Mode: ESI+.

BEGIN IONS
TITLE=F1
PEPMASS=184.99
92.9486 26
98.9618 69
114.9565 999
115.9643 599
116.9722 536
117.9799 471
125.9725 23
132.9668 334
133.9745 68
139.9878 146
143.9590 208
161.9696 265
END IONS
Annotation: Likely inorganic or metal-containing ion. Retention 7.9 min.

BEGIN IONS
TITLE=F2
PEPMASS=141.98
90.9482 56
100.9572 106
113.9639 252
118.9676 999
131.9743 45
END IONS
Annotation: Likely inorganic or metal-containing ion. Retention 7.9 min.

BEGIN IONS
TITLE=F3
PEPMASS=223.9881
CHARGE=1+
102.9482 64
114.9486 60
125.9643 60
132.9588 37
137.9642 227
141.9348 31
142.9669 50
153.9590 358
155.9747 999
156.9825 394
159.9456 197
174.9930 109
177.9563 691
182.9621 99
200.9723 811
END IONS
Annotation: Likely inorganic or metal-containing ion. Retention 7.8 min.

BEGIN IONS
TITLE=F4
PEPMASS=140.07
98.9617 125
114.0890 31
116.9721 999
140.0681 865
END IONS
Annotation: Likely inorganic or metal-containing ion. Retention 7.8 min.

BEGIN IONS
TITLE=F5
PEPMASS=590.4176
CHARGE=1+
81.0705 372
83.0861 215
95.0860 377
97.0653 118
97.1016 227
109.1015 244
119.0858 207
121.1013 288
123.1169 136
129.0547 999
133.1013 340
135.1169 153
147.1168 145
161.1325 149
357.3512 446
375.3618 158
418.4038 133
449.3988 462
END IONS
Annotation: By mass alone: 161.1325 C12H17+, 147.1168 C11H15+, 135.1169 C10H15+, 133.1013 C10H13+, 123.1169 C9H15+, 121.1013 C9H13+, 119.0858 C9H11+, 109.1015 C8H13+, 97.1016 C7H13+, 97.0653 C6H9O+, 95.0860 C7H11+, 83.0861 C6H11+, 81.0705 C6H9+. No formula scored well. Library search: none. Retention 7.8 min.

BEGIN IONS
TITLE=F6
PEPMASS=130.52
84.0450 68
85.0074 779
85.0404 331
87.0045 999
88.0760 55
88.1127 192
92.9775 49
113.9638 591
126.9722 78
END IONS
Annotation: No formula scored well. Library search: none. Retention 7.8 min.

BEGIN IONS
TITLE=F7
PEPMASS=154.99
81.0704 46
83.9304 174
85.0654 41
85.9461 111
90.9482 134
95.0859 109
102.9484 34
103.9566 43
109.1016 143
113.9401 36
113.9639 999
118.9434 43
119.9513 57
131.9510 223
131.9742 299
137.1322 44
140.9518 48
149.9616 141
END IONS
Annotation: Likely inorganic or metal-containing ion. Retention 7.8 min.

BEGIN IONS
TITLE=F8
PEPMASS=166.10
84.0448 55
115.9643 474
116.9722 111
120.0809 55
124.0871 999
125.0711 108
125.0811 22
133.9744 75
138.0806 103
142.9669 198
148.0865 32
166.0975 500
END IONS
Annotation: No formula scored well. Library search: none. Retention 7.8 min.

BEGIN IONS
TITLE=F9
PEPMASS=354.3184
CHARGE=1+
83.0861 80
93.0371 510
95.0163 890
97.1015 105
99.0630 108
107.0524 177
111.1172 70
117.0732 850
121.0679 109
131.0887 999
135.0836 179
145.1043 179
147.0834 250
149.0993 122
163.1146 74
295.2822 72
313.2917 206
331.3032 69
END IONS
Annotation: By mass alone: 111.1172 C8H15+, 97.1015 C7H13+, 83.0861 C6H11+. No formula scored well. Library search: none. Retention 7.8 min.

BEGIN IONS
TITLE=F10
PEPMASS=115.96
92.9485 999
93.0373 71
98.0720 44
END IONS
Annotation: Likely inorganic or metal-containing ion. This scan alone may not settle the call. Retention 7.8 min.

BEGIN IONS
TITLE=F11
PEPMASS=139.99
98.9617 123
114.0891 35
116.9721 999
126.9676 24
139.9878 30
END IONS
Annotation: Likely inorganic or metal-containing ion. Retention 7.8 min.

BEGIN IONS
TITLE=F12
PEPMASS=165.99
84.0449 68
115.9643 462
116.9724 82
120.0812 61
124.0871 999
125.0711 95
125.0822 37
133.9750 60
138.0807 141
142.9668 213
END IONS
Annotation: No formula scored well. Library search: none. Retention 7.9 min.

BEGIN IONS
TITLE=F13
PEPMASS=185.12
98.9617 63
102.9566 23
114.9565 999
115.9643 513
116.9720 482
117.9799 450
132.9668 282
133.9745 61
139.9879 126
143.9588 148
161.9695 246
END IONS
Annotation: Likely inorganic or metal-containing ion. Retention 7.8 min.

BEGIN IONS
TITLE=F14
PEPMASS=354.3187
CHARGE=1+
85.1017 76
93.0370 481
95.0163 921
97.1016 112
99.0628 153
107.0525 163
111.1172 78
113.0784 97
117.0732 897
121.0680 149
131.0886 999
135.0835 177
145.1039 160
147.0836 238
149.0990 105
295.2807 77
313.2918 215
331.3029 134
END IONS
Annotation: By mass alone: 111.1172 C8H15+, 97.1016 C7H13+, 85.1017 C6H13+. No formula scored well. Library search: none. Retention 7.9 min.

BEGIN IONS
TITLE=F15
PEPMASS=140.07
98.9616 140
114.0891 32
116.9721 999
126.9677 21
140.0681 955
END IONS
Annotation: Likely inorganic or metal-containing ion. Retention 7.9 min.

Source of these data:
MS platform: Q Exactive
Preparation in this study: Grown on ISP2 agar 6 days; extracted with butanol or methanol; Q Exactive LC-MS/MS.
Run type: medium control
Strain: J1074
Time: 6 days
Medium: ISP2 agar
Project: Streptomyces albus J1074
